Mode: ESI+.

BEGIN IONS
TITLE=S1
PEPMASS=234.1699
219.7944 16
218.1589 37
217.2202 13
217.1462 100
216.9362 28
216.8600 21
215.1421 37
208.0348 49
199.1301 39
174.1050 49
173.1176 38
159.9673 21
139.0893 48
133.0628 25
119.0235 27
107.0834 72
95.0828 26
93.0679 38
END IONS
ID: The ion is C11H24NO4+. A better scan would help confirm this. Some main peaks are unassigned, so the spectrum may be mixed. Retention 4.5 min.

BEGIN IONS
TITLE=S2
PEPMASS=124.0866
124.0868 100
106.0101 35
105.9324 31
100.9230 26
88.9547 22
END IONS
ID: Ion formula probably C6H10N3+. Retention 4.6 min.

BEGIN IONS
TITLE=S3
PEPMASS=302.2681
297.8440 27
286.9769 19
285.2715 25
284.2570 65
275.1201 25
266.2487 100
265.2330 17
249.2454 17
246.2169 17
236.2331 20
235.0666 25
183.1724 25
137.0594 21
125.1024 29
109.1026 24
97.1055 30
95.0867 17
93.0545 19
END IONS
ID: Ion formula probably C17H36NO3+. Retention 4.7 min.

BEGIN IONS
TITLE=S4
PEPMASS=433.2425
416.2341 15
415.2343 37 C21H35O8+ loss of H2O
397.2679 15
397.2237 28 C21H33O7+ loss of 2 H2O
369.2216 15
346.9844 17
271.1839 15
263.2068 14
246.1438 23
245.1359 100 C12H21O5+ loss of C9H16O4
227.1909 14
227.1277 64 C12H19O4+
225.1490 17 C13H21O3+
189.1127 14 C9H17O4+
171.1031 29
167.0331 16 C8H7O4+
125.0951 25 C8H13O+
107.0853 16 C8H11+
END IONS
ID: Ion formula probably C21H37O9+. Retention 4.4 min.

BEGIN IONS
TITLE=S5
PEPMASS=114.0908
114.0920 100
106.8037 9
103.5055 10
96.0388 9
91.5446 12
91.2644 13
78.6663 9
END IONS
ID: Ion formula probably C6H12NO+. A better scan would help confirm this. Retention 4.4 min.

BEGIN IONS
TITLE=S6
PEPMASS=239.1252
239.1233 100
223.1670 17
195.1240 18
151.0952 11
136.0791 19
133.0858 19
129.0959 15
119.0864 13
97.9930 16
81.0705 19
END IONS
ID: The ion is C11H20NaO4+. Another ion of the same compound would help confirm this. Retention 4.4 min.

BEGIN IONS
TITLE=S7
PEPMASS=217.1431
217.1432 100 C11H21O4+ (precursor)
199.1316 17 C11H19O3+ loss of H2O
189.1080 12
181.0692 5
171.1378 11 C10H19O2+ loss of CH2O2
171.1011 8 C9H15O3+ loss of C2H6O
158.0770 6
157.0889 4
154.0959 5
153.0918 16 C9H13O2+ loss of C2H8O2
137.0897 5
127.1114 5 C8H15O+ loss of C3H6O3
126.1034 7
125.0955 33 C8H13O+ loss of C3H8O3
110.1036 5
107.0852 8 C8H11+ loss of C3H10O4
97.0999 12 C7H13+ loss of C4H8O4
83.0870 5
END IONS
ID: Likely formula C11H20O4 ([M+H]+, ion C11H21O4+). Estimated probability 0.83. Retention 4.4 min.
Candidates for C11H20O4 [M+H]+, with the chance of each: azelaic acid monoethyl ester, CCOC(=O)CCCCCCCC(=O)O 38%; something else 62%

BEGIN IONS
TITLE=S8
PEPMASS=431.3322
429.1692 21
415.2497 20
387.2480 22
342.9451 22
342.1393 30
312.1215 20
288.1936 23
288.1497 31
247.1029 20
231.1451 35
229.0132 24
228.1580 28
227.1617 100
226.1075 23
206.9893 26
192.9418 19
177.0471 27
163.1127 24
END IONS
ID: Ion formula probably C22H48NaO6+. Another ion of the same compound would help confirm this. Some main peaks are unassigned, so the spectrum may be mixed. Retention 4.6 min.

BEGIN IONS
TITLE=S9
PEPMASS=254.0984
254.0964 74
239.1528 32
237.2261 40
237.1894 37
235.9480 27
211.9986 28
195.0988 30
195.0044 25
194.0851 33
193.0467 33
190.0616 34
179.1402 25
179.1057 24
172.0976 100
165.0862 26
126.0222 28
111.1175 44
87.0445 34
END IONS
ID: By mass alone: 111.1175 C8H15+, 87.0445 C4H7O2+. Retention 4.5 min.

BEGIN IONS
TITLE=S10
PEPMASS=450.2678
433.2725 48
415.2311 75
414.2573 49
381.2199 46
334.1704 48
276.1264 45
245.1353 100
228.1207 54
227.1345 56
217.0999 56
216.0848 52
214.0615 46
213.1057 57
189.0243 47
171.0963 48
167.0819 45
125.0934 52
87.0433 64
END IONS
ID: The ion is C21H40NO9+. A better scan would help confirm this. Some main peaks are unassigned, so the spectrum may be mixed. Retention 4.5 min.

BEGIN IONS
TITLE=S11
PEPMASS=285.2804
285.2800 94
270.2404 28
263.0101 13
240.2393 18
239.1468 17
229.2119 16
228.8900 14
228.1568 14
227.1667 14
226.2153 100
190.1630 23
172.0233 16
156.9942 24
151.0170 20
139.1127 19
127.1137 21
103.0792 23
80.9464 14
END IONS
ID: Ion formula probably C18H37O2+. A better scan would help confirm this. Some main peaks are unassigned, so the spectrum may be mixed. Retention 4.6 min.

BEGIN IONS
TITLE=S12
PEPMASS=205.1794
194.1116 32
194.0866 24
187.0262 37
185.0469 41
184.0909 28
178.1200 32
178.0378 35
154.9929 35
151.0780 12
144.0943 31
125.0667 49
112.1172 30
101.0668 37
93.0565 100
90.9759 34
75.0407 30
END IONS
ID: Ion formula probably C11H25O3+. Some main peaks are unassigned, so the spectrum may be mixed. Retention 4.6 min.

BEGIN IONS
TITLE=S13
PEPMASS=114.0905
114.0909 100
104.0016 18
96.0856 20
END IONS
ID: Ion formula probably C6H12NO+. A better scan would help confirm this. Retention 4.4 min.

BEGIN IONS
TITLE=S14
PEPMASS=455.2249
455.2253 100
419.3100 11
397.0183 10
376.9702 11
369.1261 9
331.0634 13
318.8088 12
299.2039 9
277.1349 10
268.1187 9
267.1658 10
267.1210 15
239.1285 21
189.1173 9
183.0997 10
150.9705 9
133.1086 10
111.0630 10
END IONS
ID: Ion formula probably C21H36NaO9+. Another ion of the same compound would help confirm this. Retention 4.4 min.

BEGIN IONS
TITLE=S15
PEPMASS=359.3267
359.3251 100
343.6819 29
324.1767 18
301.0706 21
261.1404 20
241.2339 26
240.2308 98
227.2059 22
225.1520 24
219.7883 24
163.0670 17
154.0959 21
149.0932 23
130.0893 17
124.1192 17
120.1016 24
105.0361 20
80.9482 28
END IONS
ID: The ion is C20H43N2O3+. A better scan would help confirm this. Some main peaks are unassigned, so the spectrum may be mixed. Retention 4.6 min.

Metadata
Species: Homo sapiens
MS platform: maXis
Time: week 0
Treatment: personal products before study
Method: C18 positive ESI, maXis Q-TOF
Clinical group: healthy
Material: skin swab, Arm
Dataset: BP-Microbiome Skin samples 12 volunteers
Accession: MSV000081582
